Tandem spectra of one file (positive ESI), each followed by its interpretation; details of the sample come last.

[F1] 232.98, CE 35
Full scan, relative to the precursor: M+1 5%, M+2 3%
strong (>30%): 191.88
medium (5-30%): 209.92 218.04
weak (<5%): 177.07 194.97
Reads as inorganic or metal-containing ion. This scan alone may not settle the call. RT = 3.5 min

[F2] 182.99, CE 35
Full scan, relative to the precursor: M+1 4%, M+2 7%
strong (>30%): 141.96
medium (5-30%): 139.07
Reads as inorganic or metal-containing ion. This scan alone may not settle the call. RT = 3.5 min

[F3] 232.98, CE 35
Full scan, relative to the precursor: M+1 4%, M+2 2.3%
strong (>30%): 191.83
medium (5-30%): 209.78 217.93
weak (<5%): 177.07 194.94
Reads as inorganic or metal-containing ion. This scan alone may not settle the call. RT = 3.6 min

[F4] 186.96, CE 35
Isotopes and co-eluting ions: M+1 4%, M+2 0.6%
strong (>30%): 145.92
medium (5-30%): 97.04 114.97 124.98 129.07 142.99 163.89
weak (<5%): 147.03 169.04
Reads as inorganic or metal-containing ion. This scan alone may not settle the call. RT = 3.6 min

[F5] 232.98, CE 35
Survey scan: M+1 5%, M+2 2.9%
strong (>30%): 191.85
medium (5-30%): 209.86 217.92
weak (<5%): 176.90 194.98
Reads as inorganic or metal-containing ion. RT = 3.6 min

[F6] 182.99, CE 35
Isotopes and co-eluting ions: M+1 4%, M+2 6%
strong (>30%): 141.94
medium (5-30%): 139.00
Reads as inorganic or metal-containing ion. RT = 3.6 min

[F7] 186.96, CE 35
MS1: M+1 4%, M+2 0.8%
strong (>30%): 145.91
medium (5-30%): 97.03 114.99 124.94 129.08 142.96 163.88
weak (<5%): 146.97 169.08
Reads as inorganic or metal-containing ion. This scan alone may not settle the call. RT = 3.6 min

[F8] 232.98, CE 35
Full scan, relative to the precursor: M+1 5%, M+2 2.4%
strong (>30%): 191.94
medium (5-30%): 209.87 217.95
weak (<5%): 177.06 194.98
Reads as inorganic or metal-containing ion. RT = 3.6 min

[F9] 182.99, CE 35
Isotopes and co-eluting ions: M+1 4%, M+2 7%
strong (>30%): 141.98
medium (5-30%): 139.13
Reads as inorganic or metal-containing ion. RT = 3.7 min

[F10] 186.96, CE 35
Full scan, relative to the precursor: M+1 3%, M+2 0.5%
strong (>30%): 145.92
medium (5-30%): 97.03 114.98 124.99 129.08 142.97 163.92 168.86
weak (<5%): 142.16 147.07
Reads as inorganic or metal-containing ion. This scan alone may not settle the call. RT = 3.7 min

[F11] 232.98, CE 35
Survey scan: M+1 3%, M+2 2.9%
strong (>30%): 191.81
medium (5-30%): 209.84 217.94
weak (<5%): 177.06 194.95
Reads as inorganic or metal-containing ion. This scan alone may not settle the call. RT = 3.7 min

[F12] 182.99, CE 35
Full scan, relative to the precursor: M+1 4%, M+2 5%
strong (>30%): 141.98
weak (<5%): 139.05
Reads as inorganic or metal-containing ion. RT = 3.7 min

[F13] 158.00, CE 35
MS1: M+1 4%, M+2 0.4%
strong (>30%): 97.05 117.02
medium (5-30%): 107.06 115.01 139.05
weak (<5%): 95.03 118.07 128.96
Reads as inorganic or metal-containing ion. This scan alone may not settle the call. RT = 3.7 min

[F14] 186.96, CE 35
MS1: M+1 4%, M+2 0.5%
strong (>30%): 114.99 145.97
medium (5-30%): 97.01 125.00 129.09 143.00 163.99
Reads as inorganic or metal-containing ion. This scan alone may not settle the call. RT = 3.7 min

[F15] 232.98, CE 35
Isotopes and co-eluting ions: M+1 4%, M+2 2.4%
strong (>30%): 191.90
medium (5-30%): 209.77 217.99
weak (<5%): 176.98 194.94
Reads as inorganic or metal-containing ion. RT = 3.7 min

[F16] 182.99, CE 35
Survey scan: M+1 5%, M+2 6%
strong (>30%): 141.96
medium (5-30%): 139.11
Reads as inorganic or metal-containing ion. RT = 3.7 min

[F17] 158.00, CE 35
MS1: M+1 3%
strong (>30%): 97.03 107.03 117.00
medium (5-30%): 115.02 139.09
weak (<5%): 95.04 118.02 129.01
Reads as inorganic or metal-containing ion. This scan alone may not settle the call. RT = 3.8 min

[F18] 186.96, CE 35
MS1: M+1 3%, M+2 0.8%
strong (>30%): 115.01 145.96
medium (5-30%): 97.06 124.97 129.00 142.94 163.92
Reads as inorganic or metal-containing ion. This scan alone may not settle the call. RT = 3.8 min

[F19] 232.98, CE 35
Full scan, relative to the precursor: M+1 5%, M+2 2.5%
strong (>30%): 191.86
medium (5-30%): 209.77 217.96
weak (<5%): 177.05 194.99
Reads as inorganic or metal-containing ion. This scan alone may not settle the call. RT = 3.8 min

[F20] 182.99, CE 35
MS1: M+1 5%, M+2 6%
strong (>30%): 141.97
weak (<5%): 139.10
Reads as inorganic or metal-containing ion. RT = 3.8 min

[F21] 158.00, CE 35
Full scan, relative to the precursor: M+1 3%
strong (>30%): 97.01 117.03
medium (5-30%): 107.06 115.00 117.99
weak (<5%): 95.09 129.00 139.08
Reads as inorganic or metal-containing ion. This scan alone may not settle the call. RT = 3.8 min

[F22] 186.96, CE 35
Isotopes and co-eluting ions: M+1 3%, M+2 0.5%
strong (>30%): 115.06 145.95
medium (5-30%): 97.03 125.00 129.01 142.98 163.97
Reads as inorganic or metal-containing ion. This scan alone may not settle the call. RT = 3.8 min

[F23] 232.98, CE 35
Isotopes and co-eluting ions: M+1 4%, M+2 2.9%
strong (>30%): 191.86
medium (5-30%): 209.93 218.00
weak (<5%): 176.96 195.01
Reads as inorganic or metal-containing ion. RT = 3.8 min

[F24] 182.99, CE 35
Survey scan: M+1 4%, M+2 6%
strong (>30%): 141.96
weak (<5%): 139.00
Reads as inorganic or metal-containing ion. RT = 3.8 min

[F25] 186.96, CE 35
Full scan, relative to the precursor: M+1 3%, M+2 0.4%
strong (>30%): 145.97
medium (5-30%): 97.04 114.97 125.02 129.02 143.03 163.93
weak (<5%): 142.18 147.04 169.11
Reads as inorganic or metal-containing ion. This scan alone may not settle the call. RT = 3.8 min

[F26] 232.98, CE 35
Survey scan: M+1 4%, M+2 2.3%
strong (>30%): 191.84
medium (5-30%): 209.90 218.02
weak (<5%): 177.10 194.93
Reads as inorganic or metal-containing ion. RT = 3.9 min

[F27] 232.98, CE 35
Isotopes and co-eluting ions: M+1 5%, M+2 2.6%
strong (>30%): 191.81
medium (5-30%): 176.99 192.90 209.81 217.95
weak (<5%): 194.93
Reads as inorganic or metal-containing ion. This scan alone may not settle the call. RT = 3.9 min

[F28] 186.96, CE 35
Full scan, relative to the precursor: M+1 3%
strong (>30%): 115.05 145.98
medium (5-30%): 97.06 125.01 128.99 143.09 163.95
Reads as inorganic or metal-containing ion. This scan alone may not settle the call. RT = 3.9 min

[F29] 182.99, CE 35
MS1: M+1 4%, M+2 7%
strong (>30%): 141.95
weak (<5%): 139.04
Reads as inorganic or metal-containing ion. RT = 3.9 min

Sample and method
Listed for the study as a whole: Physcomitrium patens, blank sample
Instrument: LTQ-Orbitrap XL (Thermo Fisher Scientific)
This injection: organism: Physcomitrium patens; tissue: gametophore; treatment: control; strain: Gransden
Title: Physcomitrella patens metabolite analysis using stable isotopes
